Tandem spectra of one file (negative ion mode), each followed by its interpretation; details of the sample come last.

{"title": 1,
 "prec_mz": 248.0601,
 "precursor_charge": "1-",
 "msms": [[230.049, 100, "C9H12NO4S- (loss of H2O)"], [148.042, 82, "C5H10NO2S-"], [186.058, 46, "C8H12NO2S- (loss of CH2O3)"], [248.056, 21, "precursor"], [174.056, 20], [138.055, 17, "C7H8NO2-"], [218.046, 9, "C8H12NO4S- (loss of CH2O)"], [82.029, 7, "C4H4NO-"], [98.024, 7, "C4H4NO2-"], [182.047, 6, "C5H12NO4S- (loss of C4H2O)"], [59.013, 6, "C2H3O2-"], [114.055, 6, "C5H8NO2-"], [127.049, 5], [140.107, 5, "C8H14NO-"], [144.044, 5, "C9H6NO-"], [229.762, 5], [100.039, 5, "C4H6NO2-"], [54.058, 5]]}
-> [M-H]- of C9H15NO5S; best candidate, uncertain: N-succinyl methionine, CSCCC(NC(=O)CCC(=O)O)C(=O)O. Class: Carboxylic acids and derivatives. (p = 0.63). Eluted at 2.8 min. Collision energy 40.
Possible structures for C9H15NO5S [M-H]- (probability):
  N-succinyl methionine, CSCCC(NC(=O)CCC(=O)O)C(=O)O 0.63
  none of these 0.37

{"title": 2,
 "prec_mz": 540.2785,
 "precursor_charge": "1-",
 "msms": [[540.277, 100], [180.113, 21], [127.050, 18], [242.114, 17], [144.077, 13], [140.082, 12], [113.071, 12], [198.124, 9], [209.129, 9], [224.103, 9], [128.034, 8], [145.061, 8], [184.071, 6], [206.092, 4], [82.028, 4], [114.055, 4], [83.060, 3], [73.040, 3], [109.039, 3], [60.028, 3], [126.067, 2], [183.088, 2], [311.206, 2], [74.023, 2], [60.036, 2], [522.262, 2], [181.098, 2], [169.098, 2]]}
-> Small ions: 128.034 C5H6NO3-, 113.071 C5H9N2O-, 109.039 C5H5N2O-, 74.023 C2H4NO2-, 73.040 C2H5N2O-. Eluted at 2.8 min. Collision energy 40.

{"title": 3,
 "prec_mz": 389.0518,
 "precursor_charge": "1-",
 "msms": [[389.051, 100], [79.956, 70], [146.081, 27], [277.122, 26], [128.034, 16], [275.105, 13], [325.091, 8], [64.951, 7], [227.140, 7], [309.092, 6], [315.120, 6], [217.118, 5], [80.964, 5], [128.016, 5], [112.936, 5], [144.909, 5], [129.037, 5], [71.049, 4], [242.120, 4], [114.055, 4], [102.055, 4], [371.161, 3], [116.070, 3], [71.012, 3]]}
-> Small ions: 146.081 C6H12NO3-, 128.034 C5H6NO3-, 102.055 C4H8NO2-. Eluted at 2.8 min. Collision energy 40.

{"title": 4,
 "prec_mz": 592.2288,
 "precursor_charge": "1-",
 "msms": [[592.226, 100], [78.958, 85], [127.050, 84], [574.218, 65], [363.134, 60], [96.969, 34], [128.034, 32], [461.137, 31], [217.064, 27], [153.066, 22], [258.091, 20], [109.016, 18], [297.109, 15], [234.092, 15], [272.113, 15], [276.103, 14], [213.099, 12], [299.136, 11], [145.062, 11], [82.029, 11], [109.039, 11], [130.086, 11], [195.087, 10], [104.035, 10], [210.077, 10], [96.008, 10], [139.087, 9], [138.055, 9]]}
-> Small ions: 128.034 C5H6NO3-, 109.039 C5H5N2O-, 104.035 C3H6NO3-. Eluted at 2.8 min. Collision energy 40.

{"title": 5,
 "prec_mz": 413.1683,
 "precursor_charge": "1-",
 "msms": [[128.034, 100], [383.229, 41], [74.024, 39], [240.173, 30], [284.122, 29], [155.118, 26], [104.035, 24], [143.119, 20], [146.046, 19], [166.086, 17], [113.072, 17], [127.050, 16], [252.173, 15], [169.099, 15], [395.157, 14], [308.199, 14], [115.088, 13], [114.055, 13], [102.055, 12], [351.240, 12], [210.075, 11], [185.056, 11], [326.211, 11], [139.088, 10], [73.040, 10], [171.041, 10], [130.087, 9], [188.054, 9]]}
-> Small ions: 155.118 C8H15N2O-, 143.119 C7H15N2O-, 139.088 C7H11N2O-, 130.087 C6H12NO2-, 115.088 C5H11N2O-, 113.072 C5H9N2O-, 104.035 C3H6NO3-, 102.055 C4H8NO2-, 74.024 C2H4NO2-, 73.040 C2H5N2O-. Often a marker: 74.024 (glycinate); isomers are possible. The spectrum may be mixed. Eluted at 2.8 min. Collision energy 40.

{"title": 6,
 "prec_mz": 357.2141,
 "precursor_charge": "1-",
 "msms": [[357.212, 100, "precursor"], [88.039, 68, "C3H6NO2-"], [129.102, 43, "C6H13N2O-"], [146.082, 14, "C6H12NO3-"], [187.108, 13, "C8H15N2O3-"], [80.964, 11], [143.118, 10, "C7H15N2O-"], [169.096, 7, "C8H13N2O2-"], [242.121, 6], [128.034, 4, "C5H6NO3-"], [128.016, 4], [218.953, 4], [241.118, 4, "C11H17N2O4-"], [200.138, 4, "C9H18N3O2-"], [74.023, 4, "C2H4NO2-"], [116.070, 4, "C5H10NO2-"], [339.139, 4], [130.086, 4, "C6H12NO2-"], [115.087, 3, "C5H11N2O-"], [70.029, 3, "C3H4NO-"], [198.132, 3], [96.007, 3, "C4H2NO2-"], [138.056, 3, "C7H8NO2-"]]}
-> Best ion formula, uncertain: C16H29N4O5-. May be an in-source fragment. (p = 0.78). Eluted at 2.8 min. Collision energy 40.

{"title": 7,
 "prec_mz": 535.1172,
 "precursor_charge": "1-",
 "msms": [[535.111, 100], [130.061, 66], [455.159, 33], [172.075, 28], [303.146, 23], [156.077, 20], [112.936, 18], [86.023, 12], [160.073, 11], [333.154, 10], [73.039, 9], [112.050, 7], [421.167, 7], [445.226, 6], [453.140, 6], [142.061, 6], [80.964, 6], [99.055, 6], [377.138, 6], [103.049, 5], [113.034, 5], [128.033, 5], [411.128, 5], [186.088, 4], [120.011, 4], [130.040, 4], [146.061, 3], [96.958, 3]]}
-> Tentative formulas, best first: C19H27N4O10S2- 0.17; C20H23N8O6S2- 0.08. Mass differences fit SO3 to 455.159. Small ions: 86.023 C3H4NO2-, 73.039 C2H5N2O-. Eluted at 2.8 min. Collision energy 40.

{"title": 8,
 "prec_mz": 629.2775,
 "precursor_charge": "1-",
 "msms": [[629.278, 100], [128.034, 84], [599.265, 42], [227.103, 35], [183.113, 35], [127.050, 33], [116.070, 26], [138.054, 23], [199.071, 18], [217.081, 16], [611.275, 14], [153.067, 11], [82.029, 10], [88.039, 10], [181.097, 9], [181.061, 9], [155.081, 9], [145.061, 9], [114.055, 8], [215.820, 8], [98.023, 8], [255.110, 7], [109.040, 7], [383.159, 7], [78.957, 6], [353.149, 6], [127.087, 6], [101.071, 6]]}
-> Mass differences fit CH2O to 599.265. Small ions: 128.034 C5H6NO3-, 116.070 C5H10NO2-, 101.071 C4H9N2O-, 88.039 C3H6NO2-. Eluted at 2.8 min. Collision energy 40.

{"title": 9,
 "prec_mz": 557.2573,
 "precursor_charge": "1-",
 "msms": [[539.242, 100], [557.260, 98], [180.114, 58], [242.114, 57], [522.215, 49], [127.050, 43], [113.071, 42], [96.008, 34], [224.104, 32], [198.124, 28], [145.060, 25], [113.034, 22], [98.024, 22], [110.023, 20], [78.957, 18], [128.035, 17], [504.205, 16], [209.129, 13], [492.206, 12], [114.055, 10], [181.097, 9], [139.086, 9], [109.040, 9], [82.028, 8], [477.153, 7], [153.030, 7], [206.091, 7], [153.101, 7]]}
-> Mass differences fit H2O to 539.242, H2O + NH3 to 522.215. Small ions: 145.060 C5H9N2O3-, 128.035 C5H6NO3-, 113.071 C5H9N2O-, 109.040 C5H5N2O-, 98.024 C4H4NO2-, 96.008 C4H2NO2-. Eluted at 2.8 min. Collision energy 40.

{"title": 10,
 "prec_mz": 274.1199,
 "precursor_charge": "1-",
 "msms": [[274.119, 100, "precursor"], [203.082, 52, "C11H11N2O2- (loss of C3H5NO)"], [124.027, 33], [215.082, 27, "C12H11N2O2- (loss of C2H5NO)"], [158.059, 11, "C10H8NO-"], [111.019, 10, "C4H3N2O2-"], [82.959, 9], [231.113, 7, "C13H15N2O2- (loss of HNCO)"], [188.107, 7, "C12H14NO- (loss of C2H2N2O2)"], [160.075, 7, "C10H10NO-"], [146.060, 6, "C9H8NO-"], [112.027, 6], [58.029, 6, "C2H4NO-"], [80.964, 6], [183.063, 5], [71.024, 5, "C2H3N2O-"], [257.095, 5], [99.019, 4, "C3H3N2O2-"], [127.051, 4, "C5H7N2O2-"], [74.023, 3, "C2H4NO2-"], [148.040, 3, "C8H6NO2-"], [229.100, 3], [176.018, 3], [144.046, 2], [128.034, 2, "C5H6NO3-"], [112.936, 2]]}
-> Tentatively Cyclo(S-Phe-S-Gln), NC(=O)CCC1NC(=O)C(Cc2ccccc2)NC1=O or a related isomer (C14H17N3O3, [M-H]-). Class: Carboxylic acids and derivatives. (p = 0.69). Eluted at 2.8 min. Collision energy 40.
Possible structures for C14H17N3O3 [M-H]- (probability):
  Cyclo(S-Phe-S-Gln), NC(=O)CCC1NC(=O)C(Cc2ccccc2)NC1=O 0.69
  none of these 0.31

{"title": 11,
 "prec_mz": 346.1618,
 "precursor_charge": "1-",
 "msms": [[346.161, 100, "precursor"], [78.958, 47], [211.002, 37], [74.024, 36, "C2H4NO2-"], [316.153, 29], [214.106, 27, "C10H16NO4-"], [155.118, 25, "C8H15N2O-"], [104.035, 24, "C3H6NO3-"], [200.140, 22], [58.029, 21, "C2H4NO-"], [134.046, 20, "C4H8NO4-"], [286.141, 18], [143.118, 17, "C7H15N2O-"], [96.969, 13], [254.150, 12, "C12H20N3O3- (loss of C2H4O4)"], [109.016, 12], [130.086, 12, "C6H12NO2-"], [328.153, 12], [169.098, 11], [114.055, 11, "C5H8NO2-"], [212.139, 11, "C10H18N3O2-"], [152.072, 10], [128.035, 10, "C5H6NO3-"], [214.156, 10], [187.106, 9, "C8H15N2O3-"], [98.024, 8, "C4H4NO2-"], [73.040, 8, "C2H5N2O-"], [210.077, 8]]}
-> Best ion formula, uncertain: C14H24N3O7-. This ion alone may not settle the call. (p = 0.83). Eluted at 2.8 min. Collision energy 40.

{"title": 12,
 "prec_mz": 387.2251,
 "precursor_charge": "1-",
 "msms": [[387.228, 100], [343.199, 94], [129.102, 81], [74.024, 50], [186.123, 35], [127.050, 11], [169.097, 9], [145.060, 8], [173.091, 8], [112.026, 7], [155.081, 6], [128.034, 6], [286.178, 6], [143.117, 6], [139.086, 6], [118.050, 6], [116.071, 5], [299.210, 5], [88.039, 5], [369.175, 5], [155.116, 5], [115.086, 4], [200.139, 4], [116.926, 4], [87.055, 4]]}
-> Tentative formulas, best first: C17H31N4O6- 0.10. Small ions: 128.034 C5H6NO3-, 118.050 C4H8NO3-, 116.071 C5H10NO2-, 88.039 C3H6NO2-, 74.024 C2H4NO2-. Often a marker: 74.024 (glycinate); isomers are possible. Eluted at 2.8 min. Collision energy 40.

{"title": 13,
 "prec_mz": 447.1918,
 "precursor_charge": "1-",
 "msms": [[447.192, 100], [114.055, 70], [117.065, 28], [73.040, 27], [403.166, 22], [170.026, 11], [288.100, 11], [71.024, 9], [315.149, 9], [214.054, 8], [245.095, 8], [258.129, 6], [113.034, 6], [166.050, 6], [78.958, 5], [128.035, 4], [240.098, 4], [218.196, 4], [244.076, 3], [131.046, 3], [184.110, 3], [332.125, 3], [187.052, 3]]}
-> Mass differences fit C5H8O4 to 315.149. Small ions: 117.065 C4H9N2O2-, 114.055 C5H8NO2-, 113.034 C4H5N2O2-, 73.040 C2H5N2O-, 71.024 C2H3N2O-. Eluted at 2.8 min. Collision energy 40.

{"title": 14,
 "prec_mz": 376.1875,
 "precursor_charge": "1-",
 "msms": [[114.055, 100, "C5H8NO2-"], [376.189, 47], [316.120, 14], [153.066, 13, "C7H9N2O2-"], [261.123, 8, "C14H17N2O3-"], [128.033, 6, "C5H6NO3-"]]}
-> Tentatively Tyr-Val-Pro, CC(C)C(NC(=O)C(N)Cc1ccc(O)cc1)C(=O)N1CCCC1C(=O)O or a related isomer (C19H27N3O5, [M-H]-). Class: Carboxylic acids and derivatives. (p = 0.51). Eluted at 2.8 min. Collision energy 40.
Possible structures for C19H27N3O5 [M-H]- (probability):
  Tyr-Val-Pro, CC(C)C(NC(=O)C(N)Cc1ccc(O)cc1)C(=O)N1CCCC1C(=O)O 0.21
  Val-Tyr-Pro, CC(C)C(N)C(=O)NC(Cc1ccc(O)cc1)C(=O)N1CCCC1C(=O)O 0.05
  none of these 0.74

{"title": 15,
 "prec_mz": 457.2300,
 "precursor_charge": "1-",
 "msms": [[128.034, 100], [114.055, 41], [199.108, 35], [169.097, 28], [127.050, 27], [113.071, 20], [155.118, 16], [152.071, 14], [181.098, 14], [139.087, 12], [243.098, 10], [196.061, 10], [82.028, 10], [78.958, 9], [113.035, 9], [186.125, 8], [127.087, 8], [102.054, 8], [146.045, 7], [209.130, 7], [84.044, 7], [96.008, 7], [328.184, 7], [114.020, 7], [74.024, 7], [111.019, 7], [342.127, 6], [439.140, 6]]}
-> Small ions: 128.034 C5H6NO3-, 114.055 C5H8NO2-, 114.020 C4H4NO3-, 113.071 C5H9N2O-, 102.054 C4H8NO2-, 96.008 C4H2NO2-, 84.044 C4H6NO-, 74.024 C2H4NO2-. Eluted at 2.8 min. Collision energy 40.

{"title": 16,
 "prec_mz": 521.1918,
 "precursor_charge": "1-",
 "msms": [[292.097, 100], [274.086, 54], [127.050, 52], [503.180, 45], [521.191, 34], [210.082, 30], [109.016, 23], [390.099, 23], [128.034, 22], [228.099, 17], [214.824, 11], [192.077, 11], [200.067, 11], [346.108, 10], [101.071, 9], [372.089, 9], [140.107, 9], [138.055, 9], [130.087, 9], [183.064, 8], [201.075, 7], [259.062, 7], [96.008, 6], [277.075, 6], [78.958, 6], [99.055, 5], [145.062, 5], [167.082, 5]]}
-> Tentative formulas, best first: C28H29N2O8- 0.63; C22H30N6O7P- 0.27. If right, neutral C28H30N2O8, [M-H]-. If C28H29N2O8-: peaks explained: 503.180 C28H27N2O7-, 346.108 C21H16NO4-, 292.097 C18H14NO3-, 274.086 C18H12NO2-, 201.075 C9H13O5-, 183.064 C9H11O4-, 167.082 C8H11N2O2-, 145.062 C5H9N2O3-, 140.107 C8H14NO-, 138.055 C7H8NO2-, 130.087 C6H12NO2-, 128.034 C5H6NO3-, 127.050 C5H7N2O2-, 101.071 C4H9N2O-, 99.055 C4H7N2O-, 96.008 C4H2NO2-. Mass differences fit H2O to 503.180. Eluted at 2.8 min. Collision energy 40.

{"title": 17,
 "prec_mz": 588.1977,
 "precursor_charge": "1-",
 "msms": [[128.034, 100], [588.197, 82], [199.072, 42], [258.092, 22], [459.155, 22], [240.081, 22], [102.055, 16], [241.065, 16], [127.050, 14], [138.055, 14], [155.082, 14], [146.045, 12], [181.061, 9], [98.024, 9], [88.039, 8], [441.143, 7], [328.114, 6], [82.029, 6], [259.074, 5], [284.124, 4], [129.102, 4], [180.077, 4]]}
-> Tentative formulas, best first: C31H30N3O9- 0.21. Mass differences fit C5H7NO3 to 459.155. Small ions: 128.034 C5H6NO3-, 102.055 C4H8NO2-, 98.024 C4H4NO2-, 88.039 C3H6NO2-. Eluted at 2.8 min. Collision energy 40.

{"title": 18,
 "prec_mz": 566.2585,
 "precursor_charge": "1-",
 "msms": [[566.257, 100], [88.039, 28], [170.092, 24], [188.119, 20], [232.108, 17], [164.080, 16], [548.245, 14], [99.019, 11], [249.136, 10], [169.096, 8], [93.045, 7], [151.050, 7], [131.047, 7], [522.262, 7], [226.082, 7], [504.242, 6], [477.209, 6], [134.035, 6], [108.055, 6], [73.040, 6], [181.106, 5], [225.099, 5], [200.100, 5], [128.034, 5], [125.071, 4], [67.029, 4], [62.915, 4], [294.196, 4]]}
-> Mass differences fit H2O to 548.245, CO2 to 522.262. Small ions: 128.034 C5H6NO3-, 99.019 C3H3N2O2-, 88.039 C3H6NO2-, 73.040 C2H5N2O-, 67.029 C3H3N2-. Eluted at 2.8 min. Collision energy 40.

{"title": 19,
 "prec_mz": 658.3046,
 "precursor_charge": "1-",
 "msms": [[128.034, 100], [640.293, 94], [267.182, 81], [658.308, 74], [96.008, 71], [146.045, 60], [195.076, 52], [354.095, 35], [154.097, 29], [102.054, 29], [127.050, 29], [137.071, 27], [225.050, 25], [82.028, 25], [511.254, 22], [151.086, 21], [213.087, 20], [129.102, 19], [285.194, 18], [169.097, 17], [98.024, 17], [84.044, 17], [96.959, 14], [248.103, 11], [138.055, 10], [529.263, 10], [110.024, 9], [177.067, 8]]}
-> Mass differences fit H2O to 640.293. Small ions: 128.034 C5H6NO3-, 110.024 C5H4NO2-, 102.054 C4H8NO2-, 98.024 C4H4NO2-. Eluted at 2.8 min. Collision energy 40.
